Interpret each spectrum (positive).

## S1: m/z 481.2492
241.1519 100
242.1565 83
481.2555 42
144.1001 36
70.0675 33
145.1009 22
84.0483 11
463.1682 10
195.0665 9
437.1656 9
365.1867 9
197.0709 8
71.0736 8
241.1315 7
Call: Ion C22H34N5O7+, likely [M+H]+ of C22H33N5O7; structure open. The selected precursor is its M+1 isotope peak. Eluted at 9.6 min.

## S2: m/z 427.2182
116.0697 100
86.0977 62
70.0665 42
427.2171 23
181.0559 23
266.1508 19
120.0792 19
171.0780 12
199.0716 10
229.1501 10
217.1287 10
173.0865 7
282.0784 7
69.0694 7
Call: Tentative composition C19H31N4O7+. Eluted at 9.3 min.
Peak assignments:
- 69.0694 = C5H9+
- 70.0665 = C4H8N+
- 86.0977 = C5H12N+
- 171.0780 = C7H11N2O3+
- 199.0716 = C8H11N2O4+
- 217.1287 = C8H17N4O3+
- 266.1508 = C13H20N3O3+ (loss of C6H11NO4)
- 427.2171 = C19H31N4O7+ precursor

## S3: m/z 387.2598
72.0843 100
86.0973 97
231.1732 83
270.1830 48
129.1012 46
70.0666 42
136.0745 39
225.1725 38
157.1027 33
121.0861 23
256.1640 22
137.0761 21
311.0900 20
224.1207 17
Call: Composition C18H35N4O5+; not identified further. A better scan would help confirm this. Eluted at 9.6 min.

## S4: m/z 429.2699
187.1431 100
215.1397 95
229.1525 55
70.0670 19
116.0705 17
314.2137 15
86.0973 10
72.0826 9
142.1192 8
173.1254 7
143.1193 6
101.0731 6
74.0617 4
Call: Tentative composition C20H37N4O6+. A better scan would help confirm this. Eluted at 9.3 min.

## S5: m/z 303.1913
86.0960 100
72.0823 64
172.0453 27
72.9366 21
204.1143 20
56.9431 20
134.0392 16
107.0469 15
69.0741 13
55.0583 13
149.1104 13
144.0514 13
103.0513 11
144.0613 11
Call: Tentative composition C14H27N2O5+. A better scan would help confirm this. Eluted at 9.5 min.

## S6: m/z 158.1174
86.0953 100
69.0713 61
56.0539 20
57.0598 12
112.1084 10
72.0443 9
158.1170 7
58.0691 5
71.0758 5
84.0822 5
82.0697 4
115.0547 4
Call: Tentative composition C8H16NO2+. May be an in-source fragment. Eluted at 9.5 min.

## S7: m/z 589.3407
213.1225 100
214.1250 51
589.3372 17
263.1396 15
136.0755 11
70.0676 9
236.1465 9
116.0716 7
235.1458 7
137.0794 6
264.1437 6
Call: Ion C30H46N5O7+, likely [M+H]+ of C30H45N5O7; structure open. Likely class: Polypeptides. The selected precursor is its M+1 isotope peak. Eluted at 9.6 min.

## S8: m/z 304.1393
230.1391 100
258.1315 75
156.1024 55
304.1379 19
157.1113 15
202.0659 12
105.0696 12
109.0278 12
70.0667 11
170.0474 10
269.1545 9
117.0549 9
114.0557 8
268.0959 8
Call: Ion C13H22NO7+, likely [M+H]+ of C13H21NO7; structure open. Likely class: Carboxylic acids and derivatives. Eluted at 9.6 min.
Peak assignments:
- 105.0696 = C8H9+ (loss of C5H13NO7)
- 109.0278 = C6H5O2+ (loss of C7H17NO5)
- 114.0557 = C5H8NO2+ (loss of C8H14O5)
- 117.0549 = C5H9O3+ (loss of C8H13NO4)
- 156.1024 = C8H14NO2+ (loss of C5H8O5)
- 230.1391 = C11H20NO4+ (loss of C2H2O3)
- 304.1379 = C13H22NO7+ precursor

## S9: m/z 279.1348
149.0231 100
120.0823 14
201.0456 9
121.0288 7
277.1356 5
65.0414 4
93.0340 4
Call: Candidate ion formulas, none certain: C14H19N2O4+, score 0.11. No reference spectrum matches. Eluted at 9.4 min.

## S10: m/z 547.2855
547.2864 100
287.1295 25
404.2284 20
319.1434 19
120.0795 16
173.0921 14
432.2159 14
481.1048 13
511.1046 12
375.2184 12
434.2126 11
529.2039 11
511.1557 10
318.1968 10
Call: By mass alone: 173.0921 C7H13N2O3+. No formula scored well. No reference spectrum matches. Eluted at 9.5 min.

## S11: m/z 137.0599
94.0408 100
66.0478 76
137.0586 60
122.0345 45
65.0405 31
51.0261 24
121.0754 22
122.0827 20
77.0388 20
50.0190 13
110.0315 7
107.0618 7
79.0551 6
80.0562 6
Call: Tentative composition C8H9O2+. A better scan would help confirm this. Eluted at 9.2 min.

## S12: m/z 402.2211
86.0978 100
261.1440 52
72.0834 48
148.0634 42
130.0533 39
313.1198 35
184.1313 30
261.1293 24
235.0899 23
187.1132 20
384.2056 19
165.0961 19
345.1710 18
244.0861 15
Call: By mass alone: 86.0978 C5H12N+. No formula scored well. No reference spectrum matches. Eluted at 9.3 min.

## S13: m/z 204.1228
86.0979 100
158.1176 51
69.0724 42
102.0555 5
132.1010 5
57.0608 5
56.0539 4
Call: Composition C9H18NO4+; not identified further. Another ion of the same compound would help confirm this. Eluted at 9.5 min.

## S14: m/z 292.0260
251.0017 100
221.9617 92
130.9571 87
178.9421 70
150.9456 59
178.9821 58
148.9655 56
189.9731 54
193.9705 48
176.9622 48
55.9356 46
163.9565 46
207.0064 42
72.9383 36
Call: Likely inorganic or metal-containing ion. A better scan would help confirm this. Eluted at 9.3 min.

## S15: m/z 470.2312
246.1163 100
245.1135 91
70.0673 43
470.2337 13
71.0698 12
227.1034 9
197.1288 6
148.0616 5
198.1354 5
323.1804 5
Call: Ion C21H33N4O8+, likely [M+H]+ of C21H32N4O8; structure open. The selected precursor is its M+1 isotope peak. Eluted at 9.3 min.

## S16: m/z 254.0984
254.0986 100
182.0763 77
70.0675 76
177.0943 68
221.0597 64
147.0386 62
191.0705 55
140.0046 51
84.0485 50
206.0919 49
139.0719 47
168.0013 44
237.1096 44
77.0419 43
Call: No formula scored well. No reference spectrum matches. Eluted at 9.3 min.

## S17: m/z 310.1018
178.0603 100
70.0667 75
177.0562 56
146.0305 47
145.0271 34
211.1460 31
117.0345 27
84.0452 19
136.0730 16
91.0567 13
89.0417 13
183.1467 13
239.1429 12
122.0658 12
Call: Losses from the precursor: C5H8O4 to 178.0603. By mass alone: 84.0452 C4H6NO+. No formula scored well. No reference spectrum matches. Eluted at 9.4 min.

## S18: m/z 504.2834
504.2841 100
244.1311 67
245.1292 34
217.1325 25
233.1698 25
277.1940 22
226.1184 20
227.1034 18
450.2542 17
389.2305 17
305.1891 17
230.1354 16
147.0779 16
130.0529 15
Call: Tentative composition C25H38N5O6+. The call may need more than this one scan. Eluted at 9.6 min.
Peak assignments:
- 130.0529 = C8H6N2+•
- 147.0779 = C5H11N2O3+
- 226.1184 = C10H16N3O3+
- 227.1034 = C10H15N2O4+
- 245.1292 = C14H17N2O2+
- 277.1940 = C21H25+
- 450.2542 = C25H32N5O3+ (loss of 3 H2O)
- 504.2841 = C25H38N5O6+ precursor

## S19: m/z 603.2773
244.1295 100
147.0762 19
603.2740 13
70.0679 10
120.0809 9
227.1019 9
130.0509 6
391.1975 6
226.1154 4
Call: By mass alone: 147.0762 C5H11N2O3+, 130.0509 C5H8NO3+, 120.0809 C8H10N+. No formula scored well. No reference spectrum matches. Eluted at 9.4 min.

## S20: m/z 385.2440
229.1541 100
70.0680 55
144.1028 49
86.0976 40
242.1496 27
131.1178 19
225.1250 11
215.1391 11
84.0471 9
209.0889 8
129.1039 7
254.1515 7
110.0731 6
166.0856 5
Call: Ion C18H33N4O5+, likely [M+H]+ of C18H32N4O5; structure open. Eluted at 9.4 min.
Candidates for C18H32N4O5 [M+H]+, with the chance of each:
- 0.05 CCC(C)C(NC(=O)C1CCCN1C(=O)C(CC(C)C)NC(N)=O)C(=O)O (in silico)
- 0.04 CCC(C)C(NC(=O)C1CCCN1C(=O)C(NC(N)=O)C(C)CC)C(=O)O (in silico)
- 0.03 CCC(C)C(NC(=O)C1CCCN1C(=O)C(NC(=O)CN)C(C)C)C(=O)O (in silico)
- 0.88 none of these
Peak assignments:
- 86.0976 = C5H12N+
- 131.1178 = C6H15N2O+
- 144.1028 = C7H14NO2+
- 209.0889 = C5H13N4O5+ (loss of C13H20)
- 215.1391 = C10H19N2O3+ (loss of C8H14N2O2)
- 225.1250 = C11H17N2O3+ (loss of C7H16N2O2)
- 229.1541 = C11H21N2O3+ (loss of C7H12N2O2)
- 242.1496 = C11H20N3O3+ (loss of C7H13NO2)
- 254.1515 = C12H20N3O3+ (loss of C6H13NO2)

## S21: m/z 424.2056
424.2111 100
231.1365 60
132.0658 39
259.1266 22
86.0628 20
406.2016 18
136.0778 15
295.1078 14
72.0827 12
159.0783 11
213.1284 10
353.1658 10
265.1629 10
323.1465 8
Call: Ion C20H30N3O7+, likely [M+H]+ of C20H29N3O7; structure open. A better scan would help confirm this. Eluted at 9.3 min.
Peak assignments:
- 132.0658 = C5H10NO3+
- 213.1284 = C15H17O+
- 231.1365 = C13H17N3O+•
- 295.1078 = C17H15N2O3+ (loss of C3H15NO4)
- 323.1465 = C15H21N3O5+•
- 424.2111 = C20H30N3O7+ precursor

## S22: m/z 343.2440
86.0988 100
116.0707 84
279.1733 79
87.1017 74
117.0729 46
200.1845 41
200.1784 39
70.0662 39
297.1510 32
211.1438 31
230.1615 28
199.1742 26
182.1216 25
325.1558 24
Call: By mass alone: 116.0707 C5H10NO2+, 70.0662 C4H8N+. No formula scored well. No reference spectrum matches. Eluted at 9.4 min.

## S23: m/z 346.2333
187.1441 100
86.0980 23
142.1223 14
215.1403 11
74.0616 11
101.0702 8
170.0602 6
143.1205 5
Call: Tentatively Thr-Ile-Leu, CCC(C)C(NC(=O)C(N)C(C)O)C(=O)NC(CC(C)C)C(=O)O or a related isomer (C16H31N3O5, [M+H]+). Likely class: Polypeptides. Eluted at 9.5 min.
Candidates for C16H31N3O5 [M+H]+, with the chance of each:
- 0.07 Thr-Ile-Leu, CCC(C)C(NC(=O)C(N)C(C)O)C(=O)NC(CC(C)C)C(=O)O
- 0.05 Thr-Ile-Ile, CCC(C)C(NC(=O)C(NC(=O)C(N)C(C)O)C(C)CC)C(=O)O
- 0.05 Thr-Leu-Leu, CC(C)CC(NC(=O)C(CC(C)C)NC(=O)C(N)C(C)O)C(=O)O
- 0.04 Thr-Leu-Ile, CCC(C)C(NC(=O)C(CC(C)C)NC(=O)C(N)C(C)O)C(=O)O
- 0.79 none of these
Peak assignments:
- 101.0702 = C4H9N2O+
- 142.1223 = C8H16NO+
- 170.0602 = C11H8NO+ (loss of C5H24N2O4)
- 187.1441 = C9H19N2O2+ (loss of C7H13NO3)
- 215.1403 = C10H19N2O3+ (loss of C6H13NO2)

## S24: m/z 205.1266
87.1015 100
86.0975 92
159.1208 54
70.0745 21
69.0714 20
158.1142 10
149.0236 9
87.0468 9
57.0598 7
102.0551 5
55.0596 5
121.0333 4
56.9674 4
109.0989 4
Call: Composition C9H18NO4+; not identified further. The selected precursor is its M+1 isotope peak. Eluted at 9.4 min.

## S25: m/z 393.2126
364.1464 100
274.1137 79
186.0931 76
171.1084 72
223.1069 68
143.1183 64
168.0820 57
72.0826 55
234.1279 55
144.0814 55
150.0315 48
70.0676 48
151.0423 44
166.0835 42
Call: By mass alone: 144.0814 C10H10N+. No formula scored well. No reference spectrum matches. Eluted at 9.4 min.

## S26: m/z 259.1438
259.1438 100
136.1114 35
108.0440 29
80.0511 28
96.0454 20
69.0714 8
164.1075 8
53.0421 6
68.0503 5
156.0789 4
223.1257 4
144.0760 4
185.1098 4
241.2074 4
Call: By mass alone: 96.0454 C5H6NO+, 68.0503 C4H6N+. No formula scored well. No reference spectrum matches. Eluted at 9.6 min.

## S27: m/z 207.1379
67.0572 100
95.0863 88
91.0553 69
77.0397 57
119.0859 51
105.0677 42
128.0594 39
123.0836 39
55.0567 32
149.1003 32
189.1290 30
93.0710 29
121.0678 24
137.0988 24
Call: Composition C13H19O2+; not identified further. A better scan would help confirm this. Some main peaks are unassigned, so the spectrum may be mixed. Eluted at 9.4 min.

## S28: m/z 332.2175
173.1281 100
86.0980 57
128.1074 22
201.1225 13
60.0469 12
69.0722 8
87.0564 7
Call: Tentatively Ser-Ile-Leu, CCC(C)C(NC(=O)C(N)CO)C(=O)NC(CC(C)C)C(=O)O or a related isomer (C15H29N3O5, [M+H]+). Likely class: Carboxylic acids and derivatives. Eluted at 9.3 min.
Candidates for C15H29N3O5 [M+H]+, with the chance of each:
- 0.16 Ser-Ile-Ile, CCC(C)C(NC(=O)C(NC(=O)C(N)CO)C(C)CC)C(=O)O
- 0.10 Ser-Ile-Leu, CCC(C)C(NC(=O)C(N)CO)C(=O)NC(CC(C)C)C(=O)O
- 0.04 Ser-Leu-Leu, CC(C)CC(NC(=O)C(CC(C)C)NC(=O)C(N)CO)C(=O)O
- 0.04 Ser-Leu-Ile, CCC(C)C(NC(=O)C(CC(C)C)NC(=O)C(N)CO)C(=O)O
- 0.66 none of these
Peak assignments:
- 87.0564 = C3H7N2O+
- 128.1074 = C7H14NO+
- 173.1281 = C8H17N2O2+ (loss of C7H13NO3)
- 201.1225 = C9H17N2O3+ (loss of C6H13NO2)

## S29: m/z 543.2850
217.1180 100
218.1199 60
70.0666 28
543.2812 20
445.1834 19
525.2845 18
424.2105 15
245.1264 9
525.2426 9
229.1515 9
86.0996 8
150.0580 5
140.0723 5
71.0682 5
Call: Ion C24H40N5O9+, likely [M+H]+ of C24H39N5O9; structure open. The selected precursor is its M+1 isotope peak. Eluted at 9.5 min.

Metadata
Source given for the study: vinegar
Instrument: Agilent 5977B,  TripleTOF5600
This injection: material: commercial vinegar
Data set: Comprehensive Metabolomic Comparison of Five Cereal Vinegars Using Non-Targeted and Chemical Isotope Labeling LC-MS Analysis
Keywords: GC-MS, LC-MS
